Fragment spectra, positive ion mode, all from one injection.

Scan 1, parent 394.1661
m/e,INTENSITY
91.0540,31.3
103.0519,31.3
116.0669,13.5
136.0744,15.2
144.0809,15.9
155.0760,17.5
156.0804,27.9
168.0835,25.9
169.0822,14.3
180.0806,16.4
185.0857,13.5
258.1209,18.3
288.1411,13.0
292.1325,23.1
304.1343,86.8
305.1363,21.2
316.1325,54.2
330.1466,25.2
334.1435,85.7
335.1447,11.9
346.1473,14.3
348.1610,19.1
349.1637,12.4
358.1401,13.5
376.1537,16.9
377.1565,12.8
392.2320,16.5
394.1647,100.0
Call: Precursor loses H2O to 376.1537, CH2O2 to 348.1610, C2H4O2 to 334.1435. Peaks explained: 334.1435 C21H20NO3+, 304.1343 C20H18NO2+. Ion formula probably C23H24NO5+. tR 3.2 min.

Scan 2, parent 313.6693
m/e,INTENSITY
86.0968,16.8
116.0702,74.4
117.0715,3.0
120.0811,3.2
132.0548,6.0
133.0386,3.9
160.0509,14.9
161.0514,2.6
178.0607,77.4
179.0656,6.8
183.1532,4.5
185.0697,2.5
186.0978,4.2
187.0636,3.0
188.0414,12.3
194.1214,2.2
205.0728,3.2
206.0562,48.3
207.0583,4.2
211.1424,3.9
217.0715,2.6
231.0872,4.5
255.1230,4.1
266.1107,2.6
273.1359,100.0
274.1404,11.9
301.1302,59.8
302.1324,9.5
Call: By mass alone: 86.0968 C5H12N+. tR 3.2 min.

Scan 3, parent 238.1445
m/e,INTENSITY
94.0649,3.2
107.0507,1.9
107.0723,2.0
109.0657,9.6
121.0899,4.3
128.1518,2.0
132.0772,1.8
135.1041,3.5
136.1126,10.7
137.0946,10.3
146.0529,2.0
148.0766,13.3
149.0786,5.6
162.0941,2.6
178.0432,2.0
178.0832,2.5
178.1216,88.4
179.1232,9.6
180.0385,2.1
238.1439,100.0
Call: Precursor loses C2H4O2 to 178.1216. C13H20NO3+; most likely C13H19NO3 as [M+H]+. No structure assigned. tR 3.4 min.

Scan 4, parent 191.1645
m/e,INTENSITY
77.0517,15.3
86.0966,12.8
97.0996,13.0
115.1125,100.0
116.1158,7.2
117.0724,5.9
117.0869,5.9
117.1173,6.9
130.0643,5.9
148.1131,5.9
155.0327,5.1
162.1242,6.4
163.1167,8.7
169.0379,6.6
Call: Not annotated. tR 3.1 min.

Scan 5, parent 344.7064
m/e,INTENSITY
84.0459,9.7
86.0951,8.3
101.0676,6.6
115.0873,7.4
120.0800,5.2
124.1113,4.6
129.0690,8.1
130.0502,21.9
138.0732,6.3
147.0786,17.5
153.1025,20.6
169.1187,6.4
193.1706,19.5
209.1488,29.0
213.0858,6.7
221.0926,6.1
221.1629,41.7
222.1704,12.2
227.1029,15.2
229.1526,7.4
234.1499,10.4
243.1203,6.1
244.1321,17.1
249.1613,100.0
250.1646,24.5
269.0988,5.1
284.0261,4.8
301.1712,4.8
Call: By mass alone: 115.0873 C5H11N2O+, 86.0951 C5H12N+, 84.0459 C4H6NO+. tR 3.2 min.

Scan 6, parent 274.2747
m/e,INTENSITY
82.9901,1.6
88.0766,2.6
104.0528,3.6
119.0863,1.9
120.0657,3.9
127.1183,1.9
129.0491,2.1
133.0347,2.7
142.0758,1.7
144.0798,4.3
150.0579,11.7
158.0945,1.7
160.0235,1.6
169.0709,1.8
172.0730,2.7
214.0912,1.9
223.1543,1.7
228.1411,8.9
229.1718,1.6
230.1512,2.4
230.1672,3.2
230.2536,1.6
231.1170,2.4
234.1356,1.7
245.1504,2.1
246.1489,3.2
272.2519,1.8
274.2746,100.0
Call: Ion formula probably C16H36NO2+. tR 3.5 min.

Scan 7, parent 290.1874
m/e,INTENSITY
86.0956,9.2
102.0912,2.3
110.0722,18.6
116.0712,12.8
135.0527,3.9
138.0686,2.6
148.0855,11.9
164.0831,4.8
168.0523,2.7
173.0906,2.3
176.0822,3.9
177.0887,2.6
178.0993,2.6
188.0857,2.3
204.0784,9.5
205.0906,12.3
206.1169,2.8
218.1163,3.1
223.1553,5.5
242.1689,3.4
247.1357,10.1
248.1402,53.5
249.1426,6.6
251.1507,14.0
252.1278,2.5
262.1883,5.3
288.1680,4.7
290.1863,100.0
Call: Precursor loses C3H6 to 248.1402. Fragments: 248.1402 C13H18N3O2+, 148.0855 C8H10N3+, 116.0712 C5H10NO2+, 110.0722 C5H8N3+. Ion formula probably C16H24N3O2+. tR 3.3 min.

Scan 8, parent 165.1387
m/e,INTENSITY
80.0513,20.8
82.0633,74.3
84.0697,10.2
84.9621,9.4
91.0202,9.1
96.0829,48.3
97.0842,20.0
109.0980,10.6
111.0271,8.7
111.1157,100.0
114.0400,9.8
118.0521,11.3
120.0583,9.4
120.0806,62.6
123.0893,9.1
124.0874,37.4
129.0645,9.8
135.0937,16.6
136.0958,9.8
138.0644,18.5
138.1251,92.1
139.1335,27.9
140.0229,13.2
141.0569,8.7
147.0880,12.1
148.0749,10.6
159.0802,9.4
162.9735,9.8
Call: Precursor loses C2H7N to 120.0806. Main product ions: 120.0806 C8H10N+, 111.1157 C8H15+. Ion formula probably C10H17N2+. Much of the strong signal is not assigned to this ion. tR 3.3 min.

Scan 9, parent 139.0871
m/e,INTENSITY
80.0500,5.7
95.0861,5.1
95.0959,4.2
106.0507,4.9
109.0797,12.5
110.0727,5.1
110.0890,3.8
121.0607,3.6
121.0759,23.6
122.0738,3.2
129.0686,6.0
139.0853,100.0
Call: Precursor loses H2O to 121.0759. Main product ions: 121.0759 C7H9N2+, 80.0500 C5H6N+. C7H11N2O+; most likely C7H10N2O as [M+H]+. No structure assigned. tR 3.4 min.

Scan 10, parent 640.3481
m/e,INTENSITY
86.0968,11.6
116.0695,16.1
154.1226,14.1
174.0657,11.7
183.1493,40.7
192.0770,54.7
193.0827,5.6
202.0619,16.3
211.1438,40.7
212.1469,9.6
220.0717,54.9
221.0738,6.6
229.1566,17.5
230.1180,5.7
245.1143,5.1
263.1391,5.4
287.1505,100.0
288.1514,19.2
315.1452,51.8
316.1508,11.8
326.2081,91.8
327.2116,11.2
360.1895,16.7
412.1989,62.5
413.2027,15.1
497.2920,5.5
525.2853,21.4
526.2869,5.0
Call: Main product ions: 412.1989 C21H26N5O4+, 220.0717 C10H10N3O3+, 192.0770 C9H10N3O2+. C32H46N7O7+; most likely C32H45N7O7 as [M+H]+. No structure assigned. Class: Carboxylic acids and derivatives. tR 3.3 min.

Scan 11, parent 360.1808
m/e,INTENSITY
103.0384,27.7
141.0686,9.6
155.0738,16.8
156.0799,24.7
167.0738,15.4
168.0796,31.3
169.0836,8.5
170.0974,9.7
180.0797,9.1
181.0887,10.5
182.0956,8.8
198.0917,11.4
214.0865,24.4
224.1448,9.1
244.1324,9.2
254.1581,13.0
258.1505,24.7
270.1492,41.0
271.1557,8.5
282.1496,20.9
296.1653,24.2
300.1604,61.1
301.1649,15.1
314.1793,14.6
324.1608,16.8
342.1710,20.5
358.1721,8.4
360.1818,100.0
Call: Precursor loses H2O to 342.1710, 2 H2O to 324.1608, C2H4O2 to 300.1604, CH2O2 + H2O to 296.1653. Ion formula probably C20H26NO5+. This scan alone may not settle the call. tR 3.2 min.

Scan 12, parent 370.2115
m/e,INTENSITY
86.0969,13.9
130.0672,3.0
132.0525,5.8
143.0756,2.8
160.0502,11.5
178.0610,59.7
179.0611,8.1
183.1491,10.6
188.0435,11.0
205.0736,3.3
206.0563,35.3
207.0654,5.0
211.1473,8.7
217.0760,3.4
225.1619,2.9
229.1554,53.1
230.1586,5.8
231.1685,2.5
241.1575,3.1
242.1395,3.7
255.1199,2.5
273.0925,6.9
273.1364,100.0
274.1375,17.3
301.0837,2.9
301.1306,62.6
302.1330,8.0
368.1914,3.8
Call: Ion formula probably C21H28N3O3+. Another ion of the same compound would help confirm this. tR 3.4 min.

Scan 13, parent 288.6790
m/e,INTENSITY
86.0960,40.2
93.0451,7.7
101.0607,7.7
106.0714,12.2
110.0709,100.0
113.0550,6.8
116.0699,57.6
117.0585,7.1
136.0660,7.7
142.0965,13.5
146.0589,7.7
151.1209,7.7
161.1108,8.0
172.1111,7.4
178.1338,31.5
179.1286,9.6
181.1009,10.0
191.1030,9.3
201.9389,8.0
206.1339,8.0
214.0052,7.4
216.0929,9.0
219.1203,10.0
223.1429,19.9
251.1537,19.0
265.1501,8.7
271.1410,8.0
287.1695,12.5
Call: By mass alone: 86.0960 C5H12N+. tR 3.5 min.

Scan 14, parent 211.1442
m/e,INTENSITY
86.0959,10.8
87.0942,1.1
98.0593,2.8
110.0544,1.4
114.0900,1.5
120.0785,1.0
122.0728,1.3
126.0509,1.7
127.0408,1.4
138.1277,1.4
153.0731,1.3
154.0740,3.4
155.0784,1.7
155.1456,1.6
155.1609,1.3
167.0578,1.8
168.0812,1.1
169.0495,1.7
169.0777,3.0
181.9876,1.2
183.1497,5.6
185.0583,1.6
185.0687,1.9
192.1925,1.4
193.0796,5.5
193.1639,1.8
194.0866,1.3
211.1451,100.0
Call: Precursor loses CO to 183.1497. Ion formula probably C11H19N2O2+. tR 3.4 min.

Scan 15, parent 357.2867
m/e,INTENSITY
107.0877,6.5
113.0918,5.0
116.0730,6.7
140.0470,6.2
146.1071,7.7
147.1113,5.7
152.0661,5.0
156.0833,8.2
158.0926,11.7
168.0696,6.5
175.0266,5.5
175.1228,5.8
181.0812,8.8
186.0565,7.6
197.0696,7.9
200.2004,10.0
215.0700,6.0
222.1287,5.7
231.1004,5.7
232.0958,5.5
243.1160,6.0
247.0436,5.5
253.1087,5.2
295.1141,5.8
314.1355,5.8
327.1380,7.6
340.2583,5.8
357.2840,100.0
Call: Precursor loses NH3 to 340.2583. Ion formula probably C18H37N4O3+. This scan alone may not settle the call. tR 3.4 min.

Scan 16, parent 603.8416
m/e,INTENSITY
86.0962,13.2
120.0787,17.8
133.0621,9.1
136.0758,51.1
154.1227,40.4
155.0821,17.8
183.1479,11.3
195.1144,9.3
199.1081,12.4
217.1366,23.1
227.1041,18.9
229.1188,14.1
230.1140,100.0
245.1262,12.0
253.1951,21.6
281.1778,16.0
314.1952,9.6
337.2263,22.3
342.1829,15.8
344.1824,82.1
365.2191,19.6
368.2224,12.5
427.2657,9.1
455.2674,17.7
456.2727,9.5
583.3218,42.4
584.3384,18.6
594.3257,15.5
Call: By mass alone: 86.0962 C5H12N+. tR 3.4 min.

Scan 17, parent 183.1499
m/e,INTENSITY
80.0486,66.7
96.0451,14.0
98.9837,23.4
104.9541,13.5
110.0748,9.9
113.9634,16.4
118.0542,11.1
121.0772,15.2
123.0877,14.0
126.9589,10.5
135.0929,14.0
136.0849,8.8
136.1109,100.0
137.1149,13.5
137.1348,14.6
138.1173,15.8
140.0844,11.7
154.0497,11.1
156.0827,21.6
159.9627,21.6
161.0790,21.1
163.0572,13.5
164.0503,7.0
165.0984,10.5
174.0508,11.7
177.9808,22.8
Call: Ion formula probably C10H19N2O+. Another ion of the same compound would help confirm this. tR 3.3 min.

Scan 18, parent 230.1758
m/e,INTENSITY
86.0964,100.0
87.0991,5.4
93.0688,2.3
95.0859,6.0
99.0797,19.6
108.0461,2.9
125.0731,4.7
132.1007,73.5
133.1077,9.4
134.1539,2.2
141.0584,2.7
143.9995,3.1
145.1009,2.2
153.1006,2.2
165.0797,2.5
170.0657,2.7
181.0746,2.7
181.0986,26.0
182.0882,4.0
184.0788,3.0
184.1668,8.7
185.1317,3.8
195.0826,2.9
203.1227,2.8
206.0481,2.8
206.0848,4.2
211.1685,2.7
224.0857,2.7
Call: C12H24NO3+; most likely C12H23NO3 as [M+H]+. No structure assigned. Class: Carboxylic acids and derivatives. This scan alone may not settle the call. tR 3.2 min.

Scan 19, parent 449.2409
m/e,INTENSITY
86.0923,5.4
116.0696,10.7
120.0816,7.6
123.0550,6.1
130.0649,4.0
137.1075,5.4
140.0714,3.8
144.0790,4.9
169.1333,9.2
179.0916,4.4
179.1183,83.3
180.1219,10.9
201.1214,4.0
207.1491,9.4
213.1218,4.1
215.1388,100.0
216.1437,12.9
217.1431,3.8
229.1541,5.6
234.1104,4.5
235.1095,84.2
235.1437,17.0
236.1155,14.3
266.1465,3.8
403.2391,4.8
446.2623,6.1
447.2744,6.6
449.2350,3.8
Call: C22H33N4O6+; most likely C22H32N4O6 as [M+H]+. No structure assigned. tR 3.2 min.

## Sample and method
Study organism: Escherichia coli
Acquired on: maXis 4G
Study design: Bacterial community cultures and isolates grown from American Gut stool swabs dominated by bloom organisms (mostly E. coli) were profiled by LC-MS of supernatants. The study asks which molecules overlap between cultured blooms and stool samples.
Medium: tryptic soy broth
Extract: solid-phase extraction, methanol eluate
Material: culture supernatant
Title: AMG Bloom Attack
Keywords: bacteria, cultures, bloom
